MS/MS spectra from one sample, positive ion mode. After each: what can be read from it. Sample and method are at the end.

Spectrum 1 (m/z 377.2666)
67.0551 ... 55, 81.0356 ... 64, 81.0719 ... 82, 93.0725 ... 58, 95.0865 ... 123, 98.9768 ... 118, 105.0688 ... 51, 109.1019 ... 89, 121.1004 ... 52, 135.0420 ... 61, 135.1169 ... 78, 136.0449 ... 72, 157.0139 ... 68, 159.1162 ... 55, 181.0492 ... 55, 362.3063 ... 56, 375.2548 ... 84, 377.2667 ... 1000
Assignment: Tentative composition C21H38NaO4+. RT = 6.0 min

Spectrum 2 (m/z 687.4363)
86.0966 ... 40, 135.0442 ... 87 = C8H7O2+, 222.1861 ... 41 = C14H24NO+, 336.1236 ... 141 = C20H18NO4+, 337.1254 ... 34, 344.2221 ... 1000 = C21H30NO3+, 345.2251 ... 241, 346.2284 ... 30, 366.2038 ... 56
Assignment: Tentative composition C42H59N2O6+. Likely class: Benzodioxoles. Estimated probability 0.86. RT = 5.2 min

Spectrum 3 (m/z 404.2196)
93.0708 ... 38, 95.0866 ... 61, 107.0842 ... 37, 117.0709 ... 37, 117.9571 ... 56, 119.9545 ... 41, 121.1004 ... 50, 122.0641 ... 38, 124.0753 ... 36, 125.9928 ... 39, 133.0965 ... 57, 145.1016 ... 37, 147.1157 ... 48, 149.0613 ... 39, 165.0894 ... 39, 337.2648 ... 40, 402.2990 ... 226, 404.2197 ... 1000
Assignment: Composition C24H31NNaO3+; not identified further. Another ion of the same compound would help confirm this. RT = 5.9 min

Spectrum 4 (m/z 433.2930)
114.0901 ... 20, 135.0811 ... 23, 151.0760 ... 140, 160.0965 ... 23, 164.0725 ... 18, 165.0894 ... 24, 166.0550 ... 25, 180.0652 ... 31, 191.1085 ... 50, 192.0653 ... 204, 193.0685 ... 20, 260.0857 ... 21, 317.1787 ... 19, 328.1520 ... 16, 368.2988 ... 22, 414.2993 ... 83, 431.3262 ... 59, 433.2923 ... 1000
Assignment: Fragments with one fitting formula: 151.0760 C9H11O2+, 135.0811 C9H11O+. RT = 6.2 min

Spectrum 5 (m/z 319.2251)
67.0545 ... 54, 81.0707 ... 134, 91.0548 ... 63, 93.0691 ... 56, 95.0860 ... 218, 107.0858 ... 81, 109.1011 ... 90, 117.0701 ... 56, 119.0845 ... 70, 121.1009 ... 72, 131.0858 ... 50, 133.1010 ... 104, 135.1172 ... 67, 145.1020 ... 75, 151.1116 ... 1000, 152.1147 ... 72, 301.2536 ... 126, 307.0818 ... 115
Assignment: Fragments with one fitting formula: 151.1116 C10H15O+, 135.1172 C10H15+, 133.1010 C10H13+, 131.0858 C10H11+, 121.1009 C9H13+, 117.0701 C9H9+, 109.1011 C8H13+, 107.0858 C8H11+, 95.0860 C7H11+, 91.0548 C7H7+, 67.0545 C5H7+. RT = 4.9 min

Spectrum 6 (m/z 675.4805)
336.1248 ... 28, 349.2353 ... 1000 = C19H34NaO4+, 350.2385 ... 225, 351.2430 ... 27, 352.1890 ... 500 = C19H28O6+•, 353.1920 ... 82
Assignment: Tentative composition C38H68NaO8+. Estimated probability 0.64. RT = 4.7 min

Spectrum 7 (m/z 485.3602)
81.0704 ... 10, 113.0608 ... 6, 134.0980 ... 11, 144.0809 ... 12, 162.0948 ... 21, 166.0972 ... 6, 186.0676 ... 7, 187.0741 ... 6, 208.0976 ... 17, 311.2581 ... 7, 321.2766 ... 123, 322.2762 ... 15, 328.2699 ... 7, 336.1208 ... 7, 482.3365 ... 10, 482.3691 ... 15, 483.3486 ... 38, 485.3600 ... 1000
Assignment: Fragments with one fitting formula: 144.0809 C10H10N+, 81.0704 C6H9+. RT = 6.2 min

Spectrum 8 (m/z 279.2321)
67.0555 ... 244, 79.0550 ... 234 = C6H7+, 81.0703 ... 854 = C6H9+, 91.0544 ... 89 = C7H7+, 93.0702 ... 214 = C7H9+, 95.0859 ... 1000 = C7H11+, 96.0899 ... 89, 107.0859 ... 142 = C8H11+, 109.1013 ... 337 = C8H13+, 121.1008 ... 164 = C9H13+, 123.1171 ... 108 = C9H15+, 131.0855 ... 206 = C10H11+, 133.1010 ... 84 = C10H13+, 135.1173 ... 170 = C10H15+, 145.1017 ... 113 = C11H13+, 147.1172 ... 104 = C11H15+, 149.1324 ... 136 = C11H17+, 173.1328 ... 100
Assignment: Likely the lipid FA 18:3 (C18H30O2, [M+H]+). Estimated probability 0.82. RT = 4.9 min

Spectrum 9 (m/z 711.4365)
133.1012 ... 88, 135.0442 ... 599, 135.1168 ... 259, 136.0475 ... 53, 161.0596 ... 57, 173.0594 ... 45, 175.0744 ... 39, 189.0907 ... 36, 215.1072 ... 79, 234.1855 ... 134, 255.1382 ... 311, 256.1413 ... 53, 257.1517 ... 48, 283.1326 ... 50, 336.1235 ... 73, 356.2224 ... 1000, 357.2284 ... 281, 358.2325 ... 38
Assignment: Possibly a dimer of the ion at 356.2224. Fragments with one fitting formula: 135.1168 C10H15+, 133.1012 C10H13+. RT = 5.3 min

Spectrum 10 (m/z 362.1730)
81.0336 ... 14 = C5H5O+, 95.0802 ... 16, 109.1028 ... 18, 119.0877 ... 13, 135.0688 ... 25, 135.1226 ... 13, 145.1007 ... 17 = C11H13+, 159.0448 ... 13, 161.1317 ... 20, 201.1134 ... 341 = C11H16NNaO+•, 202.1161 ... 32, 233.1027 ... 17, 362.1722 ... 1000 = precursor
Assignment: [M+Na]+ of C21H25NO3; best candidate, uncertain: Dehydropipernonaline, O=C(C=CC=CCCC=Cc1ccc2c(c1)OCO2)N1CCCCC1. Likely class: Benzodioxoles. Another ion of the same compound would help confirm this. Estimated probability 0.58. RT = 4.9 min

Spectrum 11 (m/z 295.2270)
79.0547 ... 335 = C6H7+, 81.0339 ... 732 = C5H5O+, 81.0702 ... 559 = C6H9+, 83.0496 ... 171 = C5H7O+, 91.0548 ... 239 = C7H7+, 93.0704 ... 429 = C7H9+, 95.0492 ... 495 = C6H7O+, 95.0856 ... 295 = C7H11+, 105.0700 ... 450 = C8H9+, 107.0856 ... 292 = C8H11+, 109.0646 ... 204 = C7H9O+, 109.1011 ... 307 = C8H13+, 119.0857 ... 271 = C9H11+, 133.1010 ... 391 = C10H13+, 147.1163 ... 238 = C11H15+, 151.1115 ... 1000 = C10H15O+, 165.1277 ... 569 = C11H17O+, 277.2158 ... 300 = C18H29O2+
Assignment: Likely the lipid FA 18:3;O (C18H30O3, [M+H]+). Estimated probability 0.70. RT = 5.1 min

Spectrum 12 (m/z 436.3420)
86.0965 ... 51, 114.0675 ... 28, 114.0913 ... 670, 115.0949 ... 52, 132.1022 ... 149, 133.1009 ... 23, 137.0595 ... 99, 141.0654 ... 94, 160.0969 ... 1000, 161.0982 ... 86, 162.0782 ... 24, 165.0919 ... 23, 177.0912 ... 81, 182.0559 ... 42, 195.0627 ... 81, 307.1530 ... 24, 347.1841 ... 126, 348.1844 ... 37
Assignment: Ranked ion formulas (unconfirmed): C26H46NO4+ (score 0.82, explains 56%). If right, neutral C26H45NO4, [M+H]+. If C26H46NO4+: peaks explained: 177.0912 C11H13O2+, 160.0969 C7H14NO3+, 137.0595 C8H9O2+, 132.1022 C6H14NO2+, 114.0913 C6H12NO+, 86.0965 C5H12N+. RT = 5.1 min

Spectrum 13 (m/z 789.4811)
301.2534 ... 86 = C21H33O+, 321.2756 ... 64 = C16H37N2O4+, 336.1227 ... 257 = C20H18NO4+, 361.2702 ... 148 = C18H37N2O5+, 393.2152 ... 62 = C22H30N2NaO3+, 394.2389 ... 61 = C25H32NO3+, 395.2084 ... 92, 406.2364 ... 1000 = C24H33NNaO3+, 407.2386 ... 285, 408.2471 ... 189, 421.2915 ... 77, 449.2941 ... 82 = C30H38N2Na+, 451.3144 ... 164 = C23H44N2NaO5+, 452.7810 ... 63, 453.3447 ... 86 = C27H46N2NaO2+, 455.3221 ... 128, 786.4329 ... 158, 787.4535 ... 144
Assignment: [2M+Na]+ of C24H33NO3; probably guineensine, CC(C)CNC(=O)C=CC=CCCCCCCC=Cc1ccc2c(c1)OCO2 or a near isomer. Likely class: Benzodioxoles. Another ion of the same compound would help confirm this. Estimated probability 0.77. RT = 6.0 min

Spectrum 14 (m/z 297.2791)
67.0541 ... 306 = C5H7+, 69.0713 ... 117, 79.0544 ... 383 = C6H7+, 81.0706 ... 747 = C6H9+, 83.0863 ... 242 = C6H11+, 87.0442 ... 122 = C4H7O2+, 91.0540 ... 94 = C7H7+, 93.0697 ... 620 = C7H9+, 95.0860 ... 1000 = C7H11+, 97.0671 ... 122, 99.0806 ... 142 = C6H11O+, 105.0704 ... 187 = C8H9+, 107.0864 ... 375 = C8H11+, 109.1012 ... 481 = C8H13+, 121.1019 ... 805 = C9H13+, 123.1162 ... 169 = C9H15+, 135.1170 ... 480 = C10H15+, 149.1314 ... 256
Assignment: C19H37O2+; most likely C19H36O2 as [M+H]+. No structure assigned. Estimated probability 0.75. RT = 5.6 min

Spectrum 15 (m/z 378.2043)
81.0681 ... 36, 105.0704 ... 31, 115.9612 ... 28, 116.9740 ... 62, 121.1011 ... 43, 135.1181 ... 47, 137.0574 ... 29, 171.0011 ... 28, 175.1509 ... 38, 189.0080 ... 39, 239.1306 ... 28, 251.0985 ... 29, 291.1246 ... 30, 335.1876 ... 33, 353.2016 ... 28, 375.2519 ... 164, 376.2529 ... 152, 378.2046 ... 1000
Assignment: Composition C22H29NNaO3+; not identified further. Another ion of the same compound would help confirm this. RT = 5.3 min

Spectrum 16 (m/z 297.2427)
79.0534 ... 155 = C6H7+, 81.0705 ... 570 = C6H9+, 93.0703 ... 351 = C7H9+, 95.0851 ... 796 = C7H11+, 97.1002 ... 173, 105.0699 ... 300 = C8H9+, 107.0865 ... 308 = C8H11+, 109.1016 ... 745 = C8H13+, 119.0853 ... 360 = C9H11+, 121.1020 ... 408 = C9H13+, 123.1168 ... 234 = C9H15+, 135.1176 ... 307 = C10H15+, 147.1165 ... 1000 = C11H15+, 149.1318 ... 189 = C11H17+, 158.1917 ... 276, 163.1478 ... 213 = C12H19+, 186.2221 ... 161, 279.2316 ... 169 = C18H31O2+
Assignment: C18H33O3+; most likely C18H32O3 as [M+H]+. No structure assigned. Estimated probability 0.85. RT = 5.4 min

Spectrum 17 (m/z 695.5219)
321.2433 ... 50 = C20H33O3+, 324.1209 ... 37, 336.1245 ... 171, 337.1291 ... 37, 343.2245 ... 34, 356.2484 ... 58, 359.2563 ... 1000 = C21H36NaO3+, 360.2601 ... 204, 361.2635 ... 30, 375.1831 ... 24, 395.1843 ... 24, 395.2610 ... 76, 396.2601 ... 29, 693.4737 ... 110
Assignment: Tentative composition C42H72NaO6+. Estimated probability 0.75. RT = 5.7 min

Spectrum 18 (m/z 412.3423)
86.0610 ... 430 = C4H8NO+, 86.0967 ... 102 = C5H12N+, 98.9762 ... 103, 109.1010 ... 133 = C8H13+, 114.0916 ... 333 = C6H12NO+, 121.1001 ... 59, 123.0809 ... 57 = C8H11O+, 132.0660 ... 1000 = C5H10NO3+, 132.1003 ... 119, 133.0700 ... 79, 149.1335 ... 67 = C11H17+, 151.0751 ... 377 = C9H11O2+, 159.1145 ... 53, 160.0966 ... 647 = C7H14NO3+, 161.0986 ... 84, 165.0926 ... 56, 177.0909 ... 87 = C11H13O2+, 191.1057 ... 149
Assignment: Tentative composition C24H46NO4+. Likely class: Carboxylic acids and derivatives. Estimated probability 0.77. RT = 5.4 min

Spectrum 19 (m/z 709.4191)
321.0991 ... 43, 336.1234 ... 1000 = C20H18NO4+, 337.1271 ... 198, 356.2215 ... 53 = C22H30NO3+, 357.2361 ... 54 = C16H34N2NaO5+, 366.2044 ... 954 = C21H29NNaO3+, 367.2079 ... 251, 368.2090 ... 37
Assignment: Tentative composition C42H58N2NaO6+. Another ion of the same compound would help confirm this. Estimated probability 0.84. RT = 5.3 min

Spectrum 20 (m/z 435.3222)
81.0711 ... 28, 95.0558 ... 21, 95.0862 ... 19, 114.0920 ... 43 = C6H12NO+, 121.1020 ... 19, 137.0609 ... 34 = C8H9O2+, 139.0492 ... 20, 141.0660 ... 503 = C6H9N2O2+, 142.0724 ... 37, 158.0801 ... 44, 160.0974 ... 56 = C7H14NO3+, 189.1666 ... 18, 201.1643 ... 21 = C15H21+, 255.2093 ... 29, 347.1842 ... 30, 433.2617 ... 25, 433.2992 ... 38, 435.3218 ... 1000 = precursor
Assignment: Tentative composition C25H43N2O4+. Estimated probability 0.53. RT = 5.1 min

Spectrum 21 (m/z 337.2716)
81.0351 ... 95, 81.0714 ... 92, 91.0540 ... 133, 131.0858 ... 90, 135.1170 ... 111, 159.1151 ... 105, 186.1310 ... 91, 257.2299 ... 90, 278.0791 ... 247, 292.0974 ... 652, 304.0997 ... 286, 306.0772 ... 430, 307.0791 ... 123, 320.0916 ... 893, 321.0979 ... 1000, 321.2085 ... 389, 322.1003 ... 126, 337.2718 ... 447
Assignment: Composition C19H38NaO3+; not identified further. Another ion of the same compound would help confirm this. Some main peaks are unassigned, so the spectrum may be mixed. RT = 5.6 min

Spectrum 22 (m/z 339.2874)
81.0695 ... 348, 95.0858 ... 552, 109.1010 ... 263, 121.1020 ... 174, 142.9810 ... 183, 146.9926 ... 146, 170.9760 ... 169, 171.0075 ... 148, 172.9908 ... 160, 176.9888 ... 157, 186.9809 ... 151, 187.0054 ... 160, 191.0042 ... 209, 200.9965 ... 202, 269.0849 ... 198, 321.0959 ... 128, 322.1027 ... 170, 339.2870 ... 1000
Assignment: Fragments with one fitting formula: 109.1010 C8H13+, 95.0858 C7H11+, 81.0695 C6H9+. RT = 6.2 min

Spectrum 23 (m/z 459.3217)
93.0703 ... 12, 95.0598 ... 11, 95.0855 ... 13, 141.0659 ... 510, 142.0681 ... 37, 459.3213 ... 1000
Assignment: Ranked ion formulas (unconfirmed): C27H43N2O4+ (score 0.80, explains 66%). If right, neutral C27H42N2O4, [M+H]+. Fragments with one fitting formula: 141.0659 C6H9N2O2+. RT = 4.8 min

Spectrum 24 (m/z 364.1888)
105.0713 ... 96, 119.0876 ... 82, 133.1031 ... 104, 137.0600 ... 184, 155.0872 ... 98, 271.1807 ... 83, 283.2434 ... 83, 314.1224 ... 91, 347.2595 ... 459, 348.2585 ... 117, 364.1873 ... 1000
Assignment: Composition C21H27NNaO3+; not identified further. Another ion of the same compound would help confirm this. RT = 5.0 min

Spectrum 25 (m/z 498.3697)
95.0609 ... 82 = C5H7N2+, 153.1021 ... 171 = C8H13N2O+, 165.0545 ... 25, 198.0883 ... 25, 220.1453 ... 29, 314.2867 ... 23, 336.1281 ... 21, 396.3367 ... 44 = C26H42N3+, 397.2422 ... 32, 415.2469 ... 54, 433.2626 ... 61, 451.2733 ... 31, 454.3795 ... 1000 = C29H48N3O+, 455.3819 ... 387, 456.3820 ... 37, 496.3380 ... 41
Assignment: Tentative composition C30H48N3O3+. Estimated probability 0.65. RT = 5.3 min
